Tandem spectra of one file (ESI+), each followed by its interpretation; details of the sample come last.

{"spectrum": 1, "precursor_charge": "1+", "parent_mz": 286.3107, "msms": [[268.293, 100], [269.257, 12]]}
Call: Ion formula probably C18H40NO+. Elutes at 1883 s.

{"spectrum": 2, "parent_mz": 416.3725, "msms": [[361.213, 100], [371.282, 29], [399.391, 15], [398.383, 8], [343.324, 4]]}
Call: Ion formula probably C24H50NO4+. Much of the strong signal is not assigned to this ion. Elutes at 2057 s.

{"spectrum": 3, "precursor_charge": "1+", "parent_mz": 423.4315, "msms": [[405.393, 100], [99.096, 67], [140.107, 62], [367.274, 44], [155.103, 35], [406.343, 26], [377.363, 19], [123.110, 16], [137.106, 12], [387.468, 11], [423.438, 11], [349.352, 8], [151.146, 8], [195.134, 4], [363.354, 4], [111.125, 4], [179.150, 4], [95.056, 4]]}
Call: Ion formula probably C27H55N2O+. A better scan would help confirm this. Much of the strong signal is not assigned to this ion. Elutes at 2152 s.

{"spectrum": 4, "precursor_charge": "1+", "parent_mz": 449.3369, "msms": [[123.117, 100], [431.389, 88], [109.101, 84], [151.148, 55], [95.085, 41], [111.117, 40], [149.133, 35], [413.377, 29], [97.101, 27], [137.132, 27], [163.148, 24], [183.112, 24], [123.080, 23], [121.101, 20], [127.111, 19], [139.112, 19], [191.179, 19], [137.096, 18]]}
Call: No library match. Formula: undetermined. Low-mass fragments fit 163.148 C12H19+, 151.148 C11H19+, 149.133 C11H17+, 139.112 C9H15O+, 137.132 C10H17+, 137.096 C9H13O+, 123.117 C9H15+, 121.101 C9H13+, 111.117 C8H15+, 109.101 C8H13+, 97.101 C7H13+, 95.085 C7H11+. Elutes at 1799 s.

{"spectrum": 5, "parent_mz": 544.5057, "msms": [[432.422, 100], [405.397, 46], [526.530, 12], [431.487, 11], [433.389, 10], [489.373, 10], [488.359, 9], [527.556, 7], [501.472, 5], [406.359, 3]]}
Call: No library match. Ranked ion formulas (unconfirmed): C36H66NO2+ 0.19. Elutes at 2030 s.

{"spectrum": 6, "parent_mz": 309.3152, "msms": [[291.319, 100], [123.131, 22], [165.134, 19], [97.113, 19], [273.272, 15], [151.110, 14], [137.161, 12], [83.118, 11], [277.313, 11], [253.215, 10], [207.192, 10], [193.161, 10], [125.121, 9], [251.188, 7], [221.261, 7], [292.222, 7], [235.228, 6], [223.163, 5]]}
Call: Ion formula C21H41O+; adduct and structure open. A better scan would help confirm this. Much of the strong signal is not assigned to this ion. Elutes at 1984 s.

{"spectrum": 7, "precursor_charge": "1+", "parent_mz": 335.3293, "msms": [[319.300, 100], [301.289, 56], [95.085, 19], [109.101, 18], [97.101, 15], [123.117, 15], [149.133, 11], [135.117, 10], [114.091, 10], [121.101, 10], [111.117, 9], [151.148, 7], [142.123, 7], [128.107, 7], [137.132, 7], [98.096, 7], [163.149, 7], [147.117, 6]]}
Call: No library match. Ranked ion formulas (unconfirmed): C23H43O+ 0.44. Low-mass fragments fit 151.148 C11H19+, 149.133 C11H17+, 137.132 C10H17+, 135.117 C10H15+, 128.107 C7H14NO+, 123.117 C9H15+, 121.101 C9H13+, 111.117 C8H15+, 109.101 C8H13+, 98.096 C6H12N+, 97.101 C7H13+, 95.085 C7H11+. Elutes at 1913 s.

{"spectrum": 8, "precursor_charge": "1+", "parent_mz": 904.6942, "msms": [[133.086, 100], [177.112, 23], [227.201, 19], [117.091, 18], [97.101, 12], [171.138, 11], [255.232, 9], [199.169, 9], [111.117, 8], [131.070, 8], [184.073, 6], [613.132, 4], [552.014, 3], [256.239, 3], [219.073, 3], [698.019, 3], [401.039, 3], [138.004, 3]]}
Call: Tentatively CCCCCCCCCCCCCCCCCCOCCOCCOCCOCCOCCOCCOCCOCCOCCOCCOCCOCCOCCOCCO or a related isomer (C46H94O15, [M+NH4]+). Confidence 0.56. Elutes at 1751 s.
Peak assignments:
  97.101: C7H13+
  111.117: C8H15+
  117.091: C6H13O2+
  131.070: C6H11O3+
  133.086: C6H13O3+
  171.138: C10H19O2+
  177.112: C8H17O4+
  199.169: C12H23O2+
  227.201: C14H27O2+
  255.232: C16H31O2+
Ranked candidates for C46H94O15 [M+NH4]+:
  56% CCCCCCCCCCCCCCCCCCOCCOCCOCCOCCOCCOCCOCCOCCOCCOCCOCCOCCOCCOCCO
  44% other

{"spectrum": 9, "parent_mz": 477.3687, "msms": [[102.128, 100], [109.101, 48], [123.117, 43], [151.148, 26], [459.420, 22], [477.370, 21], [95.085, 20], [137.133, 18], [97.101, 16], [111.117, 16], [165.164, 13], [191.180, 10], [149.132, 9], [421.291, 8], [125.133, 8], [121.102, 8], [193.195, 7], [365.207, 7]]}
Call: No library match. Ranked ion formulas (unconfirmed): C28H49N2O4+ 0.52. If C28H49N2O4+: fragment formulas: 193.195 C14H25+, 191.180 C14H23+, 165.164 C12H21+, 151.148 C11H19+, 149.132 C11H17+, 137.133 C10H17+, 125.133 C9H17+, 123.117 C9H15+, 121.102 C9H13+, 111.117 C8H15+, 109.101 C8H13+, 102.128 C6H16N+, 97.101 C7H13+, 95.085 C7H11+. Elutes at 2183 s.

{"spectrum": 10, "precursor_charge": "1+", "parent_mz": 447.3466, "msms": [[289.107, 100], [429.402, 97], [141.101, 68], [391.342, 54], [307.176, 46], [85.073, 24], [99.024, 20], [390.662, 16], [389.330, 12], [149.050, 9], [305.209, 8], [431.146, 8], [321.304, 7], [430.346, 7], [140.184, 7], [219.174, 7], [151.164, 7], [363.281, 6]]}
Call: Ion formula probably C28H47O4+. Much of the strong signal is not assigned to this ion. Elutes at 2330 s.

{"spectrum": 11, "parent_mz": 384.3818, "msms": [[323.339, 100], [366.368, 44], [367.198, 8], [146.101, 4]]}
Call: Ion formula probably C24H50NO2+. A better scan would help confirm this. Much of the strong signal is not assigned to this ion. Elutes at 2241 s.

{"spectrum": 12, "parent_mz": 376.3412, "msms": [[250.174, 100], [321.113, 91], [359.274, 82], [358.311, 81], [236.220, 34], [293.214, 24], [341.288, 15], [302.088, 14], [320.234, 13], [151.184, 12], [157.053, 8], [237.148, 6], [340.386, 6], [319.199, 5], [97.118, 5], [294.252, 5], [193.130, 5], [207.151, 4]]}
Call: Ion formula probably C21H46NO4+. Another ion of the same compound would help confirm this. Elutes at 1743 s.

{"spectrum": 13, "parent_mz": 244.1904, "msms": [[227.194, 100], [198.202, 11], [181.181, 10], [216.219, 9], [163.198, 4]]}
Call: Ion formula probably C13H26NO3+. Much of the strong signal is not assigned to this ion. Elutes at 1696 s.

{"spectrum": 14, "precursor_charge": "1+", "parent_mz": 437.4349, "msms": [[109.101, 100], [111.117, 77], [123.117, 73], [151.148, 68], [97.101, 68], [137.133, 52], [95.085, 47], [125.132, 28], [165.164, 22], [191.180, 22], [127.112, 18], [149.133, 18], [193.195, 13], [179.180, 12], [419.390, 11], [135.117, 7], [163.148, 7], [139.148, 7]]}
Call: C29H57O2+; most likely C29H56O2 as [M+H]+. No structure assigned. Confidence 0.86. Elutes at 2159 s.
Peak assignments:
  95.085: C7H11+
  97.101: C7H13+
  109.101: C8H13+
  111.117: C8H15+
  123.117: C9H15+
  125.132: C9H17+
  127.112: C8H15O+
  135.117: C10H15+
  137.133: C10H17+
  139.148: C10H19+
  149.133: C11H17+
  151.148: C11H19+
  163.148: C12H19+
  165.164: C12H21+
  179.180: C13H23+
  191.180: C14H23+
  193.195: C14H25+

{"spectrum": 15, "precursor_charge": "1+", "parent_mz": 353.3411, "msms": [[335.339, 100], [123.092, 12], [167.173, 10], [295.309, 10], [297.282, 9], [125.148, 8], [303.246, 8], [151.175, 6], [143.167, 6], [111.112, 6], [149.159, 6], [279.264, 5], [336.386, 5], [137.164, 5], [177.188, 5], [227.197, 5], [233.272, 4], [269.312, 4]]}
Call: Ion formula C23H45O2+; adduct and structure open. A better scan would help confirm this. Much of the strong signal is not assigned to this ion. Elutes at 2203 s.

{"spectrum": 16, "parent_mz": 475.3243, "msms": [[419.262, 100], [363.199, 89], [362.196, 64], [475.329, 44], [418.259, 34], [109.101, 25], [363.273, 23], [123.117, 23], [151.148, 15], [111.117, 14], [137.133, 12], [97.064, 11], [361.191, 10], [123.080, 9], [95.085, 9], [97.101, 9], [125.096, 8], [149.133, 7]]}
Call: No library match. Formula: undetermined. Precursor loses C4H8 to 419.262. Low-mass fragments fit 151.148 C11H19+, 149.133 C11H17+, 137.133 C10H17+, 125.096 C8H13O+, 123.117 C9H15+, 123.080 C8H11O+, 111.117 C8H15+, 109.101 C8H13+, 97.101 C7H13+, 95.085 C7H11+. Elutes at 2066 s.

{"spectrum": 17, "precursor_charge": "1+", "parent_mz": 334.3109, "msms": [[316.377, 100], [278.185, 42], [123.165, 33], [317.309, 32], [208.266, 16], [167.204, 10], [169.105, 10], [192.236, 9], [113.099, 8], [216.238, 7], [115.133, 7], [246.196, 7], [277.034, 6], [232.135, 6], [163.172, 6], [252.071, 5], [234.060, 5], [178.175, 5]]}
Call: Ion formula probably C22H40NO+. A better scan would help confirm this. Much of the strong signal is not assigned to this ion. Elutes at 2289 s.

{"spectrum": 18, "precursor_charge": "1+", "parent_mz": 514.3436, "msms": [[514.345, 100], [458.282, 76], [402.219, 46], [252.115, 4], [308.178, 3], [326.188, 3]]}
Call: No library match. Ranked ion formulas (unconfirmed): C31H49NO3P+ 0.27. Precursor loses C4H8 to 458.282. Elutes at 2094 s.

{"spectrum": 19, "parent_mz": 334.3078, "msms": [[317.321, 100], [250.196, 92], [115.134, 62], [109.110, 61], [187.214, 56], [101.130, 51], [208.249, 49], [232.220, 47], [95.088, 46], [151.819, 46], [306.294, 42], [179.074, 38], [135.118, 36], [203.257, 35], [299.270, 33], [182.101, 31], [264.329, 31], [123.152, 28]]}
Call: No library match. Formula: undetermined. Precursor loses H2O + NH3 to 299.270. Elutes at 2225 s.

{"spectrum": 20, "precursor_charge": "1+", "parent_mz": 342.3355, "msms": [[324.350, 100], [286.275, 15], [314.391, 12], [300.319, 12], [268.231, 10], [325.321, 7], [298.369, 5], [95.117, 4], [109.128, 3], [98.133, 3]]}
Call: Ion formula probably C21H44NO2+. A better scan would help confirm this. Much of the strong signal is not assigned to this ion. Elutes at 1751 s.

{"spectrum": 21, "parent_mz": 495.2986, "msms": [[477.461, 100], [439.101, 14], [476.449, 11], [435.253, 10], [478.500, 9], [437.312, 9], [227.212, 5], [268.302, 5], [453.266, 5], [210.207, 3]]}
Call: Ion formula probably C29H45NaO3P+. Another ion of the same compound would help confirm this. Much of the strong signal is not assigned to this ion. Elutes at 2082 s.

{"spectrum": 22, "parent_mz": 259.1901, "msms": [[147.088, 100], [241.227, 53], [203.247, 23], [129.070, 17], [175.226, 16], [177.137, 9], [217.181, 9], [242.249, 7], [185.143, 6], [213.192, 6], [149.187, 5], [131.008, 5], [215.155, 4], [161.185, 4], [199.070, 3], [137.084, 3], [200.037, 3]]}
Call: Ion formula probably C14H27O4+. A better scan would help confirm this. Much of the strong signal is not assigned to this ion. Elutes at 2060 s.

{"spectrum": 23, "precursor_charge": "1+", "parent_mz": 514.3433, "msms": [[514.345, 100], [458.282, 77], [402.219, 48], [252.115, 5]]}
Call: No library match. Ranked ion formulas (unconfirmed): C31H49NO3P+ 0.23. Precursor loses C4H8 to 458.282. Elutes at 2187 s.

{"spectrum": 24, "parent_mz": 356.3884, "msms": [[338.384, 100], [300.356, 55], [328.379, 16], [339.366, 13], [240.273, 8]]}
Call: Ion formula probably C23H50NO+. Much of the strong signal is not assigned to this ion. Elutes at 2197 s.

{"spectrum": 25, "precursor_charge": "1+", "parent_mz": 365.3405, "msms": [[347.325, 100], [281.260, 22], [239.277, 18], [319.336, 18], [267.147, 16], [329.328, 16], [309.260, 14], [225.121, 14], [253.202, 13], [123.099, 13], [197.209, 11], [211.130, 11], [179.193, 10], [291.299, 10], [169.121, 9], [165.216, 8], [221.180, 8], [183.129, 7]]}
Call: Ion formula probably C24H45O2+. Much of the strong signal is not assigned to this ion. Elutes at 2008 s.

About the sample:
Organism or sample type: Homo sapiens
Mass spectrometer: LTQ Orbitrap Velos
Study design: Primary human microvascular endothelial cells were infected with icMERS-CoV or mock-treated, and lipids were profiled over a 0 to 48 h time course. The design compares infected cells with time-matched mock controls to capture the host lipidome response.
Treatment: icMERS-CoV infection
Extract: MPLEx chloroform phase (lipids)
Method: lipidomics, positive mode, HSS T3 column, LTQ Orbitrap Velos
Time: 36 h
Material: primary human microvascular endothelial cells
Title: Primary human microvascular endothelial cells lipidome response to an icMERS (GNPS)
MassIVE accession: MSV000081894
